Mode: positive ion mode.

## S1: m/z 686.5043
85.102[18], 87.044[20], 89.060[216] (C4H9O2+), 90.063[12], 133.086[149], 134.089[12]
177.112[45], 255.231[1000] (C16H31O2+), 256.235[194], 257.238[11], 299.257[16]
Assignment: Tentatively CCCCCCCCCCCCCC(=O)OCCOCCOCCOCCOCCOCCOCCOCCOCCOCCO or a related isomer (C34H68O12, [M+NH4]+). Likely class: Fatty Acyls. It comes off at 333 s.
Structure candidates for C34H68O12 [M+NH4]+, most likely first: CCCCCCCCCCCCCC(=O)OCCOCCOCCOCCOCCOCCOCCOCCOCCOCCO 63%; something else 37%

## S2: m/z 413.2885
79.055[339] (C6H7+), 81.070[844] (C6H9+), 83.086[197] (C6H11+), 85.102[92] (C6H13+), 89.060[189], 93.070[622] (C7H9+)
95.086[1000] (C7H11+), 97.102[170] (C7H13+), 107.086[460] (C8H11+), 109.101[495] (C8H13+), 111.117[86] (C8H15+), 121.101[684] (C9H13+)
122.105[85], 123.117[271] (C9H15+), 133.086[131], 135.117[615] (C10H15+), 137.132[169] (C10H17+), 149.132[592] (C11H17+)
150.136[99], 151.148[126] (C11H19+), 163.148[392] (C12H19+), 177.164[252] (C13H21+), 233.226[777] (C17H29+), 234.230[198]
378.409[88], 396.419[635], 397.423[89], 413.284[302]
Assignment: Best ion formula, uncertain: C23H41O6+. It comes off at 334 s.
Structure candidates for C23H40O6 [M+H]+, most likely first: 2,4-diacetyloxyheptadec-16-enyl acetate, C=CCCCCCCCCCCCC(CC(COC(C)=O)OC(C)=O)OC(C)=O 22%; something else 78%

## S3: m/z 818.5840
81.070[18], 85.102[46] (C6H13+), 87.044[88] (C4H7O2+), 89.060[448] (C4H9O2+), 90.063[25], 91.054[11]
93.070[13], 95.086[24], 97.102[12], 109.101[13], 117.091[33], 131.070[21]
133.086[238], 134.089[20], 175.097[11], 177.112[70], 221.138[11], 255.231[1000] (C16H31O2+)
256.235[177], 299.258[14]
Assignment: [M+NH4]+ of C40H80O15; probably CCCCCCCCCCCCCC(=O)OCCOCCOCCOCCOCCOCCOCCOCCOCCOCCOCCOCCOCCO or a near isomer. Likely class: Fatty Acyls. It comes off at 332 s.
Structure candidates for C40H80O15 [M+NH4]+, most likely first: CCCCCCCCCCCCCC(=O)OCCOCCOCCOCCOCCOCCOCCOCCOCCOCCOCCOCCOCCO 76%; something else 24%

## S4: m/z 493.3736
81.070[20], 83.086[20], 85.102[42] (C6H13+), 87.045[37], 89.060[202] (C4H9O2+), 90.064[12]
93.070[14], 95.086[27], 97.102[22], 98.985[17], 101.060[37], 107.086[12]
109.102[17], 117.091[13], 121.101[17], 133.086[90], 135.117[11], 177.112[29]
233.226[18], 255.231[1000] (C16H31O2+), 256.235[211], 257.238[15], 269.247[22], 377.213[14]
413.323[102], 414.327[28], 433.292[10], 435.268[33]
Assignment: Tentatively CCCCCCCCCCCCCC(=O)OCCOCCOCCOCCOCCOCCO or a related isomer (C26H52O8, [M+H]+). Likely class: Fatty Acyls. It comes off at 336 s.
Structure candidates for C26H52O8 [M+H]+, most likely first: CCCCCCCCCCCCCC(=O)OCCOCCOCCOCCOCCOCCO 65%; something else 35%

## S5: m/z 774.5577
81.070[12], 85.102[24], 87.045[38], 89.060[305] (C4H9O2+), 90.063[16], 95.086[16]
117.091[18], 131.070[14], 133.086[177], 134.089[15], 177.112[47], 255.231[1000] (C16H31O2+)
256.235[193], 257.238[11], 299.257[14]
Assignment: [M+NH4]+ of C38H76O14; probably CCCCCCCCCCCCCC(=O)OCCOCCOCCOCCOCCOCCOCCOCCOCCOCCOCCOCCO or a near isomer. It comes off at 332 s.
Structure candidates for C38H76O14 [M+NH4]+, most likely first: CCCCCCCCCCCCCC(=O)OCCOCCOCCOCCOCCOCCOCCOCCOCCOCCOCCOCCO 71%; something else 29%

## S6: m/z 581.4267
81.070[14], 85.102[15], 87.045[19], 89.060[133] (C4H9O2+), 95.086[22], 109.101[12]
133.086[70], 177.112[17], 255.231[1000] (C16H31O2+), 256.235[206], 257.238[12]
Assignment: Tentatively CCCCCCCCCCCCCC(=O)OCCOCCOCCOCCOCCOCCOCCOCCO or a related isomer (C30H60O10, [M+H]+). Likely class: Fatty Acyls. It comes off at 335 s.
Structure candidates for C30H60O10 [M+H]+, most likely first: CCCCCCCCCCCCCC(=O)OCCOCCOCCOCCOCCOCCOCCOCCO 68%; something else 32%

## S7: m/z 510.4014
85.102[36], 89.060[215] (C4H9O2+), 90.063[18], 95.086[10], 133.086[85], 134.089[12]
177.112[19], 255.231[1000] (C16H31O2+), 256.235[209], 257.237[15]
Assignment: Tentatively CCCCCCCCCCCCCC(=O)OCCOCCOCCOCCOCCOCCO or a related isomer (C26H52O8, [M+NH4]+). Likely class: Fatty Acyls. It comes off at 335 s.
Structure candidates for C26H52O8 [M+NH4]+, most likely first: CCCCCCCCCCCCCC(=O)OCCOCCOCCOCCOCCOCCO 65%; something else 35%

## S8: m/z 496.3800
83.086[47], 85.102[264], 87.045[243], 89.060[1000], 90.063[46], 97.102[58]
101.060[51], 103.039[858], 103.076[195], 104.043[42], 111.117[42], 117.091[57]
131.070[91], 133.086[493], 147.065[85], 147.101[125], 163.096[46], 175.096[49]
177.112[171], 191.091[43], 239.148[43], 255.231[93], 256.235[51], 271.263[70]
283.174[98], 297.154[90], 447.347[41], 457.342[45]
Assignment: Small ions: 103.076 C5H11O2+, 103.039 C4H7O3+, 101.060 C5H9O2+, 97.102 C7H13+, 89.060 C4H9O2+, 87.045 C4H7O2+, 85.102 C6H13+. Possible markers: 89.060 (polyethylene glycol unit). It comes off at 336 s.

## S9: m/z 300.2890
81.070[235] (C6H9+), 83.086[212] (C6H11+), 85.102[165] (C6H13+), 93.070[71] (C7H9+), 95.086[321] (C7H11+), 97.102[213] (C7H13+)
107.086[54] (C8H11+), 109.101[194] (C8H13+), 111.117[77] (C8H15+), 119.085[47] (C9H11+), 121.102[64] (C9H13+), 123.117[103] (C9H15+)
133.101[80], 135.118[50], 147.117[58] (C11H15+), 149.132[47] (C11H17+), 161.132[57] (C12H17+), 187.225[76]
245.227[77], 246.233[55], 258.279[233] (C16H36NO+ (C2H2O lost)), 259.282[52], 263.240[85], 264.240[53]
282.278[191] (C18H36NO+ (H2O lost)), 283.267[448], 284.265[106], 300.289[1000] (precursor)
Assignment: Composition C18H38NO2+; not identified further. May be an in-source fragment. It comes off at 333 s.

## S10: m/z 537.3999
81.070[12], 85.102[16], 87.045[16], 89.060[121] (C4H9O2+), 95.086[17], 109.101[11]
133.086[61], 177.112[18], 255.231[1000] (C16H31O2+), 256.235[206], 257.237[12], 457.350[30]
Assignment: Tentatively CCCCCCCCCCCCCC(=O)OCCOCCOCCOCCOCCOCCOCCO or a related isomer (C28H56O9, [M+H]+). Likely class: Fatty Acyls. It comes off at 336 s.
Structure candidates for C28H56O9 [M+H]+, most likely first: CCCCCCCCCCCCCC(=O)OCCOCCOCCOCCOCCOCCOCCO 67%; something else 33%

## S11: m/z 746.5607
83.086[25], 85.102[157] (C6H13+), 87.045[110] (C4H7O2+), 89.060[1000] (C4H9O2+), 90.063[45], 97.102[43] (C7H13+)
99.117[23], 111.117[32], 113.133[17], 117.091[97] (C6H13O2+), 125.133[14], 131.070[34]
133.086[588], 134.089[39], 161.117[23], 175.096[25], 177.112[208], 178.115[19]
183.211[19], 221.138[46] (C10H21O5+), 227.236[21], 271.262[59] (C17H35O2+), 272.266[14], 283.175[15]
315.289[36], 729.535[28], 730.538[15], 746.561[36] (precursor)
Assignment: Tentatively CCCCCCCCCCCCCOCCOCCOCCOCCOCCOCCOCCOCCOCCOCCOCCOCCO or a related isomer (C37H76O13, [M+NH4]+). It comes off at 332 s.
Structure candidates for C37H76O13 [M+NH4]+, most likely first: CCCCCCCCCCCCCOCCOCCOCCOCCOCCOCCOCCOCCOCCOCCOCCOCCO 37%; CC(C)CCCCCCCCCCOCCOCCOCCOCCOCCOCCOCCOCCOCCOCCOCCOCCO 4%; something else 59%

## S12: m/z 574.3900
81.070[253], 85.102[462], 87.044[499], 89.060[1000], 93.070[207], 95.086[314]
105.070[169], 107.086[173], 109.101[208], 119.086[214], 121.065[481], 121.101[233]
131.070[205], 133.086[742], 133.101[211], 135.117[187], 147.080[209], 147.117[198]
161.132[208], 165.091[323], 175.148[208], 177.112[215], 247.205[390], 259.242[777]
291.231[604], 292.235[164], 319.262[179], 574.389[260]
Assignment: Small ions: 161.132 C12H17+, 147.117 C11H15+, 135.117 C10H15+, 121.101 C9H13+, 119.086 C9H11+, 109.101 C8H13+, 107.086 C8H11+, 105.070 C8H9+, 95.086 C7H11+, 93.070 C7H9+, 89.060 C4H9O2+, 87.044 C4H7O2+, 85.102 C6H13+, 81.070 C6H9+. Possible markers: 89.060 (polyethylene glycol unit). It comes off at 333 s.

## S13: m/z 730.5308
85.102[23], 87.045[32], 89.060[274] (C4H9O2+), 90.063[15], 95.086[11], 117.091[16]
133.086[148], 134.089[14], 177.112[39], 255.231[1000] (C16H31O2+), 256.235[194], 257.238[12]
299.257[11]
Assignment: [M+NH4]+ of C36H72O13; probably CCCCCCCCCCCCCC(=O)OCCOCCOCCOCCOCCOCCOCCOCCOCCOCCOCCO or a near isomer. Likely class: Fatty Acyls. It comes off at 333 s.
Structure candidates for C36H72O13 [M+NH4]+, most likely first: CCCCCCCCCCCCCC(=O)OCCOCCOCCOCCOCCOCCOCCOCCOCCOCCOCCO 74%; something else 26%

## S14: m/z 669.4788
81.070[31], 85.102[17], 87.045[34], 89.060[194] (C4H9O2+), 91.055[15], 93.070[17]
95.086[35], 97.101[12], 99.044[16], 105.070[16], 107.086[15], 109.101[22]
115.112[13], 119.086[16], 121.101[15], 131.085[18], 133.086[112], 135.117[14]
145.101[15], 147.117[13], 173.154[15], 177.112[30], 255.231[1000] (C16H31O2+), 256.235[198]
311.271[31], 325.273[27], 326.276[13], 371.292[13]
Assignment: Best ion formula, uncertain: C34H69O12+. This ion alone may not settle the call. It comes off at 334 s.

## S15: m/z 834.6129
83.086[26], 85.102[152] (C6H13+), 87.045[143] (C4H7O2+), 89.060[1000] (C4H9O2+), 90.063[46], 97.101[37]
99.117[21], 111.117[27], 113.133[15], 117.091[109] (C6H13O2+), 127.148[12], 131.070[38]
133.086[520], 134.089[31], 161.117[22], 175.096[28], 177.112[164], 178.116[14]
183.211[14], 221.138[31], 227.237[18], 265.164[14], 271.263[41] (C17H35O2+), 315.289[29]
337.288[13], 447.347[14], 817.588[15], 834.613[28] (precursor)
Assignment: Tentatively CCCCCCCCCCCCCOCCOCCOCCOCCOCCOCCOCCOCCOCCOCCOCCOCCOCCOCCO or a related isomer (C41H84O15, [M+NH4]+). Likely class: Organooxygen compounds. It comes off at 332 s.
Structure candidates for C41H84O15 [M+NH4]+, most likely first: CCCCCCCCCCCCCOCCOCCOCCOCCOCCOCCOCCOCCOCCOCCOCCOCCOCCOCCO 37%; CC(C)CCCCCCCCCCOCCOCCOCCOCCOCCOCCOCCOCCOCCOCCOCCOCCOCCOCCO 5%; something else 58%

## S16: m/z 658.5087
83.086[23], 85.102[155] (C6H13+), 87.045[74] (C4H7O2+), 89.060[1000] (C4H9O2+), 90.063[43], 97.101[43] (C7H13+)
99.117[20], 111.117[31], 113.133[17], 117.091[89] (C6H13O2+), 131.070[28], 133.086[570]
134.089[40], 135.101[15], 161.117[18], 175.096[19], 177.112[207], 178.115[17]
183.211[20], 221.138[41] (C10H21O5+), 227.237[17], 265.164[16], 271.262[66] (C17H35O2+), 315.289[42] (C19H39O3+)
459.279[29], 641.483[52] (C33H69O11+ (NH3 lost)), 642.485[24], 658.509[37] (precursor)
Assignment: Tentatively C13-Alcohol-10-ethoxylate, CCCCCCCCCCCCCOCCOCCOCCOCCOCCOCCOCCOCCOCCOCCO or a related isomer (C33H68O11, [M+NH4]+). Likely class: Organooxygen compounds. It comes off at 334 s.
Structure candidates for C33H68O11 [M+NH4]+, most likely first: C13-Alcohol-10-ethoxylate, CCCCCCCCCCCCCOCCOCCOCCOCCOCCOCCOCCOCCOCCOCCO 41%; CC(C)CCCCCCCCCCOCCOCCOCCOCCOCCOCCOCCOCCOCCOCCO 5%; something else 54%

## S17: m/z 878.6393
83.086[26], 85.102[144] (C6H13+), 87.045[155] (C4H7O2+), 89.060[1000] (C4H9O2+), 90.063[39], 97.102[41] (C7H13+)
99.117[21], 107.071[12], 111.117[27], 113.133[20], 117.091[117] (C6H13O2+), 127.148[15]
131.070[49] (C6H11O3+), 133.086[562], 134.089[35], 161.117[32], 175.096[34], 177.112[190]
178.115[14], 183.210[19], 221.138[40] (C10H21O5+), 227.237[23], 265.164[14], 271.263[51] (C17H35O2+)
315.288[31], 447.345[13], 861.611[16], 878.641[31] (precursor)
Assignment: C43H92NO16+; most likely C43H88O16 as [M+NH4]+. No structure assigned. It comes off at 331 s.
Structure candidates for C43H88O16 [M+NH4]+, most likely first: CCCCCCCCCCCCCOCCOCCOCCOCCOCCOCCOCCOCCOCCOCCOCCOCCOCCOCCOCCO 36%; CC(C)CCCCCCCCCCOCCOCCOCCOCCOCCOCCOCCOCCOCCOCCOCCOCCOCCOCCOCCO 7%; something else 57%

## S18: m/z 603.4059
81.070[79] (C6H9+), 93.070[35] (C7H9+), 95.086[108] (C7H11+), 107.086[39] (C8H11+), 109.101[75] (C8H13+), 119.086[25] (C9H11+)
121.101[76] (C9H13+), 123.117[48] (C9H15+), 133.101[28], 135.117[72] (C10H15+), 137.132[24] (C10H17+), 147.117[27] (C11H15+)
149.132[62] (C11H17+), 161.132[32] (C12H17+), 163.148[56] (C12H19+), 175.148[30] (C13H19+), 177.164[42] (C13H21+), 189.164[31] (C14H21+)
191.179[35] (C14H23+), 203.179[33] (C15H23+), 217.195[30] (C16H25+), 231.210[23] (C17H27+), 287.273[172], 288.276[25]
347.293[69] (C21H40NaO2+), 407.315[45] (C23H44NaO4+), 467.335[22] (C25H48NaO6+), 603.407[1000] (precursor)
Assignment: Tentatively CCCCCCCCCCCCCC(=O)OCCOCCOCCOCCOCCOCCOCCOCCO or a related isomer (C30H60O10, [M+Na]+). This ion alone may not settle the call. It comes off at 335 s.

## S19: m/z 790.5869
83.086[21], 85.102[144] (C6H13+), 87.045[128] (C4H7O2+), 89.060[1000] (C4H9O2+), 90.063[43], 97.102[42] (C7H13+)
99.117[21], 111.117[29], 113.133[17], 117.091[102] (C6H13O2+), 125.132[13], 131.070[39]
133.086[518], 134.089[34], 135.102[11], 161.117[22], 175.096[28], 177.112[170]
178.115[15], 183.211[17], 221.138[35], 227.236[19], 265.163[12], 271.263[49] (C17H35O2+)
315.289[33], 447.347[12], 773.561[18], 790.587[30] (precursor)
Assignment: C39H84NO14+; most likely C39H80O14 as [M+NH4]+. No structure assigned. It comes off at 332 s.
Structure candidates for C39H80O14 [M+NH4]+, most likely first: CCCCCCCCCCCCCOCCOCCOCCOCCOCCOCCOCCOCCOCCOCCOCCOCCOCCO 45%; CC(C)CCCCCCCCCCOCCOCCOCCOCCOCCOCCOCCOCCOCCOCCOCCOCCOCCO 5%; something else 50%

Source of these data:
Source: Homo sapiens
Instrument: Q Exactive
Study design: Skin swabs from the left hip of two human corpses were collected at multiple time points during a forensic decomposition study. The design follows days since placement and the transition before and after body rupture.
Preparation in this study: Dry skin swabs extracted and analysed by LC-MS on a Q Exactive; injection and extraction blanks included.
Time: 0 days since placement
Clinical group: pre rupture
Material: skin swab, left hip (dry swab)
Study: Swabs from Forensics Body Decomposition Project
